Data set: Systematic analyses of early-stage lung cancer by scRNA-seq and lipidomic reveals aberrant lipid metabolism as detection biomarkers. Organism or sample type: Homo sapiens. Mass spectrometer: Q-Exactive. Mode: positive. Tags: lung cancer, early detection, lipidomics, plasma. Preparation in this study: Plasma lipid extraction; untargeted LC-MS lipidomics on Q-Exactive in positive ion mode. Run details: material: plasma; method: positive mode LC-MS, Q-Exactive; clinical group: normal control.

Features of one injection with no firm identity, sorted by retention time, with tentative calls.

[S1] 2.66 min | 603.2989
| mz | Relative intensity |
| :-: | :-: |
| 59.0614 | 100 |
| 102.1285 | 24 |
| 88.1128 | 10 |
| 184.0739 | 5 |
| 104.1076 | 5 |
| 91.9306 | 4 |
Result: By mass alone: 102.1285 C6H16N+, 88.1128 C5H14N+, 59.0614 C2H7N2+.

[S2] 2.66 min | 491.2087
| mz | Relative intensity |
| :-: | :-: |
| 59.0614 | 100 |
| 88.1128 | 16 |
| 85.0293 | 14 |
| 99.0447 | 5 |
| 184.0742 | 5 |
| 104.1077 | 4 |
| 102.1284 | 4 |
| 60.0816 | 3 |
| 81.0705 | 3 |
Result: Formula candidates: C17H35N2O14+ (88% of fragment height). By mass alone: 88.1128 C5H14N+, 85.0293 C4H5O2+, 59.0614 C2H7N2+.

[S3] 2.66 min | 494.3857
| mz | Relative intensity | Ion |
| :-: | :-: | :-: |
| 494.3860 | 100 | precursor |
| 59.0614 | 73 |  |
| 200.2017 | 69 | C12H26NO+ |
| 377.0930 | 13 |  |
| 99.0448 | 12 | C5H7O2+ |
| 102.0922 | 11 | C5H12NO+ |
| 91.9316 | 11 |  |
| 321.2070 | 11 | C19H29O4+ |
| 88.0768 | 11 | C4H10NO+ |
| 321.0306 | 10 |  |
| 88.1128 | 10 | C5H14N+ |
| 201.2050 | 8 |  |
| 85.0291 | 8 | C4H5O2+ |
| 378.0952 | 7 |  |
Result: Ion formula probably C29H52NO5+. This scan alone may not settle the call.

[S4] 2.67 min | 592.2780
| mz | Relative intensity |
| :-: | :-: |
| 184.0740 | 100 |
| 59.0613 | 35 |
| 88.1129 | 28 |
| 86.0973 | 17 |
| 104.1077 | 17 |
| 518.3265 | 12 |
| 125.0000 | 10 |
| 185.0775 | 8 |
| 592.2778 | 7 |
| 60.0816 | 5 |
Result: By mass alone: 104.1077 C5H14NO+, 88.1129 C5H14N+, 86.0973 C5H12N+, 59.0613 C2H7N2+. Commonly read as 104.1077 (choline), though other structures fit.

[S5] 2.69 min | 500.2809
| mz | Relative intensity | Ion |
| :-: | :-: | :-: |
| 88.1129 | 100 | C5H14N+ |
| 359.2592 | 59 | C23H35O3+ |
| 59.0614 | 46 |  |
| 91.0551 | 18 | C7H7+ |
| 71.0864 | 14 | C5H11+ |
| 67.0552 | 14 | C5H7+ |
| 79.0550 | 14 | C6H7+ |
| 129.0553 | 13 | C6H9O3+ |
| 102.1287 | 12 | C6H16N+ |
| 93.0706 | 12 | C7H9+ |
| 95.0863 | 12 | C7H11+ |
| 57.0709 | 11 | C4H9+ |
| 119.0862 | 11 | C9H11+ |
| 81.0706 | 11 | C6H9+ |
Result: Tentatively the lipid LPE 20:5 (C25H42NO7P, [M+H]+).

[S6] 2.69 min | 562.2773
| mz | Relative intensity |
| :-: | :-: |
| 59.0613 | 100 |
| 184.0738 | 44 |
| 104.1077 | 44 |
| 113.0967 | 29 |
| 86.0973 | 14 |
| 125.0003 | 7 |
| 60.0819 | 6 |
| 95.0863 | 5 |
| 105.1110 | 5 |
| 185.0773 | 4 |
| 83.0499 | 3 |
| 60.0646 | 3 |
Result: By mass alone: 104.1077 C5H14NO+, 95.0863 C7H11+, 86.0973 C5H12N+, 60.0819 C3H10N+, 59.0613 C2H7N2+. Commonly read as 104.1077 (choline), though other structures fit.

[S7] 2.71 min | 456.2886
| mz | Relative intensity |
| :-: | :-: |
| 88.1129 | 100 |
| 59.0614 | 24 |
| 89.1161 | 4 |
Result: By mass alone: 88.1129 C5H14N+, 59.0614 C2H7N2+.

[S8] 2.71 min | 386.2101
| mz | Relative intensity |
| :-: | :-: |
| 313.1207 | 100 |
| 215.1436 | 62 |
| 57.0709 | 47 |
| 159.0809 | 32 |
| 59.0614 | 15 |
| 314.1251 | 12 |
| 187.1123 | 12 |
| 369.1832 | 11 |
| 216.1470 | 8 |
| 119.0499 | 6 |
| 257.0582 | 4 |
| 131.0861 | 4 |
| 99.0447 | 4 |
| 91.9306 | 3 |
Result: Formula candidates: C21H28N3O4+ (92% of fragment height). By mass alone: 59.0614 C2H7N2+, 57.0709 C4H9+.
